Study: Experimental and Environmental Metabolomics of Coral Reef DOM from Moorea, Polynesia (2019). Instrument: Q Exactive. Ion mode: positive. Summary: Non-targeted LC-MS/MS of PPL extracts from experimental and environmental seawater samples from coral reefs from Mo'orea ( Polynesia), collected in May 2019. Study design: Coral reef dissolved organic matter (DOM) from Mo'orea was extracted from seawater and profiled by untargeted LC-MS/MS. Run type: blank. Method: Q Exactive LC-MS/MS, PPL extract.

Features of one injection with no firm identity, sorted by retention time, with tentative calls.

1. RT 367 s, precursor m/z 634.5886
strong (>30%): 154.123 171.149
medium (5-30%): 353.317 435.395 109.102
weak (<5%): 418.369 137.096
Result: Fragments with one fitting formula: 109.102 C8H13+. Formula candidates: C39H76N3O3+ 0.25. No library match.

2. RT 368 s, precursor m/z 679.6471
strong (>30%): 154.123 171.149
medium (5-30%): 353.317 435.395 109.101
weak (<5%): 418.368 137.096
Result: Fragments with one fitting formula: 154.123 C9H16NO+, 109.101 C8H13+. Formula candidates: C41H83N4O3+ 0.20. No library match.

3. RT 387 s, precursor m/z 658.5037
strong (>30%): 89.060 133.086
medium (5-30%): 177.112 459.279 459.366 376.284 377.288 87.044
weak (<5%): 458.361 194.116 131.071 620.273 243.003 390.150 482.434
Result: Fragments with one fitting formula: 89.060 C4H9O2+, 87.044 C4H7O2+. Commonly read as 89.060 (polyethylene glycol unit), though other structures fit. No formula scored well. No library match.

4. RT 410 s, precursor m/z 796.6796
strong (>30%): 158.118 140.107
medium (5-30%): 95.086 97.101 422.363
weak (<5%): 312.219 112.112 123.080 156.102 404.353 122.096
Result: Fragments with one fitting formula: 158.118 C8H16NO2+, 140.107 C8H14NO+, 97.101 C7H13+, 95.086 C7H11+. No formula scored well. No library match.

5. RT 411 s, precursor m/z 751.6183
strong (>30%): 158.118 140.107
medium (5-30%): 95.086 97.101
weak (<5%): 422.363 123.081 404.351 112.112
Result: Tentative composition C44H83N2O7+. Estimated probability 0.51.
Annotated peaks: 95.086: C7H11+ | 97.101: C7H13+ | 140.107: C8H14NO+ | 158.118: C8H16NO2+

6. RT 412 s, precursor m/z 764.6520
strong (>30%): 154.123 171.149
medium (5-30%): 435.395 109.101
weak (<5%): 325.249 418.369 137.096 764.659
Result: Fragments with one fitting formula: 154.123 C9H16NO+, 109.101 C8H13+. No formula scored well. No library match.

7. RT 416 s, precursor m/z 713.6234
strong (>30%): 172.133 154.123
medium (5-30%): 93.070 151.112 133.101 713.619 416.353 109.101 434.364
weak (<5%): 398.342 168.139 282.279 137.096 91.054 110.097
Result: Fragments with one fitting formula: 151.112 C10H15O+, 133.101 C10H13+, 109.101 C8H13+, 93.070 C7H9+. Formula candidates: C45H81N2O4+ 0.11. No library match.

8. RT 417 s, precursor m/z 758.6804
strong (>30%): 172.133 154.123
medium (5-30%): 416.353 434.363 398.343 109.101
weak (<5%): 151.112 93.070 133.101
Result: Fragments with one fitting formula: 154.123 C9H16NO+, 109.101 C8H13+. No formula scored well. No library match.

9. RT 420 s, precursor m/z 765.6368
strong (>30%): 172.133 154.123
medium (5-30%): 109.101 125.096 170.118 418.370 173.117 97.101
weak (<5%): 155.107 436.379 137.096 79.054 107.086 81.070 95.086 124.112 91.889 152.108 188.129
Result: Fragments with one fitting formula: 125.096 C8H13O+, 109.101 C8H13+, 97.101 C7H13+. No formula scored well. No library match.

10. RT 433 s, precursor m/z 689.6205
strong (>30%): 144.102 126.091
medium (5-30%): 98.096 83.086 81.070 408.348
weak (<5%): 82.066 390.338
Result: Formula candidates: C43H81N2O4+ 0.67. Under C43H81N2O4+: main product ions: 408.348 C25H46NO3+, 144.102 C7H14NO2+, 126.091 C7H12NO+, 98.096 C6H12N+, 83.086 C6H11+, 81.070 C6H9+. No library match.

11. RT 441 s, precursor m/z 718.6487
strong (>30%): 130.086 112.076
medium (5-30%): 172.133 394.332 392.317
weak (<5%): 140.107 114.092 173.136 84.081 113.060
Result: Formula candidates: C42H89NO5P+ 0.30. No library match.

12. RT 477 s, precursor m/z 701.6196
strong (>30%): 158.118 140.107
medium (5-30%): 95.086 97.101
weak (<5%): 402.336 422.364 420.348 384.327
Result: Tentative composition C44H81N2O4+. This spectrum alone may not be enough to confirm it. Estimated probability 0.56.
Annotated peaks: 95.086: C7H11+ | 97.101: C7H13+ | 140.107: C8H14NO+ | 158.118: C8H16NO2+ | 402.336: C26H44NO2+ | 422.364: C26H48NO3+

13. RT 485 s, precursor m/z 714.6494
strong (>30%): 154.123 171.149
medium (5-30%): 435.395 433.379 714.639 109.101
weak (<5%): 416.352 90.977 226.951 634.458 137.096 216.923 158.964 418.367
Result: Fragments with one fitting formula: 154.123 C9H16NO+, 109.101 C8H13+. No formula scored well. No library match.
